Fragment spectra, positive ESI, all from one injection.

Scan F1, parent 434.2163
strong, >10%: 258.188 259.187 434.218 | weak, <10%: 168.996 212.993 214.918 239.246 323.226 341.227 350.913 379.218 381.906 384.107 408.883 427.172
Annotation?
Best ion formula, uncertain: C23H32NO7+. This scan alone may not settle the call. RT 133 s.

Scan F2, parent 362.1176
strong, >10%: 168.100 [C9H14NO2+] 298.159 362.118 [C17H20N3O4S+ (precursor)] | weak, <10%: 109.062 [C2H9N2O3+] 120.079 149.069 [C8H9N2O+ (*c1nc2ccc(OC)cc2[nH]1)] 150.092 [C9H12NO+ (*Cc1ncc(C)c(OC)c1C)] 151.103 166.099 195.020 196.040 201.014 214.057 216.047 [C12H10NOS+] 236.942 268.089 [C15H14N3S+ loss of C2H6O4] 283.143 [C17H19N2O2+ loss of HNO2S] 291.119 [C15H19N2O2S+ loss of C2HNO2] 299.157 303.128 337.384 341.213
Annotation?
[M+H]+ of C17H19N3O4S, probably Omeprazole sulfone, COc1ccc2nc(S(=O)(=O)Cc3ncc(C)c(OC)c3C)[nH]c2c1. Likely class: Benzimidazoles. (p = 0.89). RT 183 s.
Structure candidates for C17H19N3O4S [M+H]+, most likely first: 89% Omeprazole sulfone, COc1ccc2nc(S(=O)(=O)Cc3ncc(C)c(OC)c3C)[nH]c2c1; 11% none of these

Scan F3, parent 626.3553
strong, >10%: 170.977 [C2H3O9+] 287.240 [C20H31O+] 339.270 [C24H35O+] 340.272 381.316 [C27H41O+] 382.316 399.323 [C27H43O2+] 414.302 [C26H40NO3+] 415.310 417.343 432.314 [C26H42NO4+] 450.263 450.322 [C26H44NO5+] 451.333 541.016 590.336 [C32H48NO9+ loss of 2 H2O] 623.038 624.043 | weak, <10%: 287.944 358.285 433.302 575.389
Best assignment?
Likely formula C32H51NO11 ([M+H]+, ion C32H52NO11+). (p = 0.74). RT 210 s.
Structure candidates for C32H51NO11 [M+H]+, most likely first: 30% Glycochenodeoxycholic acid 3-glucuronide, CC(CCC(=O)NCC(=O)O)C1CCC2C3C(O)CC4CC(OC5OC(C(=O)O)C(O)C(O)C5O)CCC4(C)C3CCC12C; 70% none of these

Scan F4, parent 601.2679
strong, >10%: 285.124 [C16H17N2O3+] 299.141 300.148 [C20H18N3+] 301.148 303.137 304.140 [C13H22NO7+] 601.265 [C33H37N4O7+ (precursor)] | weak, <10%: 90.976 98.988 149.089 183.089 228.859 251.118 [C16H15N2O+] 286.127 347.996 367.909 412.877 458.745 484.993 509.961 519.932 599.252
Which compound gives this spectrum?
Best ion formula, uncertain: C33H37N4O7+. This scan alone may not settle the call. (p = 0.78). RT 217 s.

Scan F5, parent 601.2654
strong, >10%: 299.141 300.147 301.158 303.139 [C21H19O2+] | weak, <10%: 153.056 [C8H9O3+] 177.131 188.914 214.079 297.130 [C22H17O+] 298.781 302.133 [C12H20N3O6+] 377.957 387.331 388.329 437.131 [C23H21N2O7+] 474.979 480.971 513.132 516.951 566.652 582.028 601.264 [C33H37N4O7+ (precursor)]
Which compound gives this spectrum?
Best ion formula, uncertain: C33H37N4O7+. Likely class: Tetrapyrroles and derivatives. (p = 0.53). RT 218 s.

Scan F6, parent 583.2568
strong, >10%: 297.123 [C17H17N2O3+] 583.255 [C33H35N4O6+ (precursor)] | weak, <10%: 180.080 [C13H10N+] 206.805 210.116 225.105 238.108 [C12H16NO4+] 253.135 [C16H17N2O+] 298.001 298.129 299.136 384.773 435.966 450.198 460.186 460.833 461.179 463.224 491.204 [C30H27N4O3+ loss of C3H8O3] 537.253 [C32H33N4O4+ loss of CH2O2] 566.224 [C33H32N3O6+ loss of NH3] 569.267
What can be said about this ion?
Best ion formula, uncertain: C33H35N4O6+. (p = 0.84). RT 224 s.

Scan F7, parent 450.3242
strong, >10%: 137.962 149.138 187.156 189.159 191.145 [C13H19O+] 240.185 241.202 281.208 [C17H29O3+] 282.938 339.239 339.269 [C24H35O+] 359.250 384.811 405.338 414.298 [C26H40NO3+ loss of 2 H2O] 415.300 416.309 422.020 432.308 [C26H42NO4+ loss of H2O] 433.315 | weak, <10%: 159.116 [C12H15+] 368.860
Best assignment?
Likely formula C26H43NO5 ([M+H]+, ion C26H44NO5+). Likely class: Steroids and steroid derivatives. (p = 0.84). RT 224 s.
Structure candidates for C26H43NO5 [M+H]+, most likely first: 30% glycodeoxycholic acid, CC(CCC(=O)NCC(=O)O)C1CCC2C3CCC4CC(O)CCC4(C)C3CC(O)C12C; 5% Glycohyodeoxycholic acid, CC(CCC(=O)NCC(=O)O)C1CCC2C3CC(O)C4CC(O)CCC4(C)C3CCC12C; 65% none of these

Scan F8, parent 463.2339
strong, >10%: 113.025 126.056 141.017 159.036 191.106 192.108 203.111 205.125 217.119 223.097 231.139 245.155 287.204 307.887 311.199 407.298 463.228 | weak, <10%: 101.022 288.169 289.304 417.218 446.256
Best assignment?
Best ion formula, uncertain: C25H35O8+. This scan alone may not settle the call. RT 229 s.

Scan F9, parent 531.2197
strong, >10%: 355.188 [C20H28NaO4+] 356.189 531.222 [C26H36NaO10+ (precursor)] | weak, <10%: 124.036 137.095 147.030 [C5H7O5+] 164.932 171.127 295.194 309.184 335.300 338.261 339.267 353.186 357.193 363.167 [C16H27O9+] 395.234 420.159 485.220 [C25H34NaO8+ loss of CH2O2] 486.227 513.895 526.227
Best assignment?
Best ion formula, uncertain: C26H36NaO10+. (p = 0.55). RT 230 s.

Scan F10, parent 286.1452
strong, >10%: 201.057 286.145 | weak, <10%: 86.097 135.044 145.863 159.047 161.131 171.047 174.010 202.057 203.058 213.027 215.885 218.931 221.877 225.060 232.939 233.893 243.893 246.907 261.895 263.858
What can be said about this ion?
The ion is C17H20NO3+. RT 237 s.

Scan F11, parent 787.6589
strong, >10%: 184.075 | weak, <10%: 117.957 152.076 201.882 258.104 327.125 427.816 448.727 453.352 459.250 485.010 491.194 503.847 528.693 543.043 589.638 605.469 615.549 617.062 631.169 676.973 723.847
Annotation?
Best ion formula, uncertain: C45H90N2O6P+. The selected precursor is its M+2 isotope peak. (p = 0.59). RT 270 s.

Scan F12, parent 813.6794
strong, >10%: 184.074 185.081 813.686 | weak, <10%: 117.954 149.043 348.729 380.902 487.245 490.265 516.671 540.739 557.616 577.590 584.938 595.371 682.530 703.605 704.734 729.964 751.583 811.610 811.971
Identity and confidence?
Best ion formula, uncertain: C47H94N2O6P+. (p = 0.64). RT 278 s.

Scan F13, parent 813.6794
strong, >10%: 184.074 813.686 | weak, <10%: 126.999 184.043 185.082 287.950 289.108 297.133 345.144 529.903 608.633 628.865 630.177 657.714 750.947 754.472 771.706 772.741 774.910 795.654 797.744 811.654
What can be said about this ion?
Probably SM 42:2;O2, C47H93N2O6P, as [M+H]+. (p = 0.74). RT 287 s.

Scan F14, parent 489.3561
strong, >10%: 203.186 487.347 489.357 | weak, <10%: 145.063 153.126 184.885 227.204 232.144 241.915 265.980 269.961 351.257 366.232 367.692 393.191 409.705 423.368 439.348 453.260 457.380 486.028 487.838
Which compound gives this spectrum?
The ion is C30H49O5+. This scan alone may not settle the call. RT 307 s.

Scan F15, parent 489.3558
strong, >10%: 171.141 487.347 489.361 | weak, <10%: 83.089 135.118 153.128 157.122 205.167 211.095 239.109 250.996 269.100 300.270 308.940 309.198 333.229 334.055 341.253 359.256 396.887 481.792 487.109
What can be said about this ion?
The ion is C30H49O5+. This scan alone may not settle the call. RT 308 s.

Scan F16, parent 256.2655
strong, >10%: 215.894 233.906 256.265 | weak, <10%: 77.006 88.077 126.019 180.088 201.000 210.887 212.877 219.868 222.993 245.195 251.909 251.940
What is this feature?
Best ion formula, uncertain: C16H34NO+. This scan alone may not settle the call. RT 309 s.

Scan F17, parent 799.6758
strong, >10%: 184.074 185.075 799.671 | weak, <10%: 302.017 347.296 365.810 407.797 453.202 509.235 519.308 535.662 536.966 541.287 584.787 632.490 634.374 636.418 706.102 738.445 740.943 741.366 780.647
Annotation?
Probably SM 41:2;O2, C46H91N2O6P, as [M+H]+. This scan alone may not settle the call. (p = 0.90). RT 309 s.

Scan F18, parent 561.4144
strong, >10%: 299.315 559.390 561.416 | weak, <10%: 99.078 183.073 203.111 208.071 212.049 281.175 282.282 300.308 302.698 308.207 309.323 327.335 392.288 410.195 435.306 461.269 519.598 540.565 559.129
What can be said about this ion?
Best ion formula, uncertain: C32H58NaO6+. This scan alone may not settle the call. RT 324 s.

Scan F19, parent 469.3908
strong, >10%: 85.029 [C4H5O2+] 97.101 [C7H13+] 103.038 [C4H7O3+] 139.113 [C9H15O+] 147.115 [C11H15+] 169.124 [C10H17O2+] 175.152 195.177 [C13H23O+] 199.171 [C12H23O2+] 221.188 [C15H25O+] 291.233 292.240 309.245 [C19H33O3+] 415.360 [C28H47O2+ loss of 3 H2O] 416.360 417.366 429.337 433.370 [C28H49O3+ loss of 2 H2O] 434.288 434.379 451.384 467.382
Best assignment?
Best ion formula, uncertain: C28H53O5+. This scan alone may not settle the call. (p = 0.75). RT 326 s.

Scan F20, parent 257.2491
strong, >10%: 85.102 [C6H13+] 89.059 150.145 173.154 [C10H21O2+ loss of C6H12] 187.171 [C11H23O2+ loss of C5H10] 257.250 [C16H33O2+ (precursor)] | weak, <10%: 97.066 [C6H9O+] 97.099 103.077 [C5H11O2+] 107.072 115.075 [C6H11O2+] 132.111 149.135 157.023 159.139 [C9H19O2+ loss of C7H14] 160.167 167.134 181.151 185.020 196.007 211.899 233.901
What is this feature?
Best ion formula, uncertain: C16H33O2+. Likely class: Fatty Acyls. (p = 0.84). RT 327 s.

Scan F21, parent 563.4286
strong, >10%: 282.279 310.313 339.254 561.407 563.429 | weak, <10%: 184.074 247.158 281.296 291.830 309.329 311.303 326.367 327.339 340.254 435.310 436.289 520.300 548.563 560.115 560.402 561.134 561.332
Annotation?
Best ion formula, uncertain: C32H60NaO6+. This scan alone may not settle the call. RT 328 s.

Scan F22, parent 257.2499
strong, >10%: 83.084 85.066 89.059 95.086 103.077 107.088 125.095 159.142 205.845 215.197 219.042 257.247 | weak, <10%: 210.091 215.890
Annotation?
The ion is C16H33O2+. This scan alone may not settle the call. RT 328 s.

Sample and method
Species: Homo sapiens
Mass spectrometer: maXis
Preparation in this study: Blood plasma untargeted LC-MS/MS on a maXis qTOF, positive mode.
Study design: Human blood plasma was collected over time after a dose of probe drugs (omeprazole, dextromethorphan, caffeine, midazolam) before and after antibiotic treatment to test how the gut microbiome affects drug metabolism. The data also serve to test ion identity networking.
Sample: material: blood plasma; clinical group: after antibiotics; treatment: probe drugs (omeprazole, dextromethorphan, caffeine, midazolam); time: 480 min after dosing; method: LC-MS/MS positive mode maXis
Dataset: INN - Drug Metabolism Blood
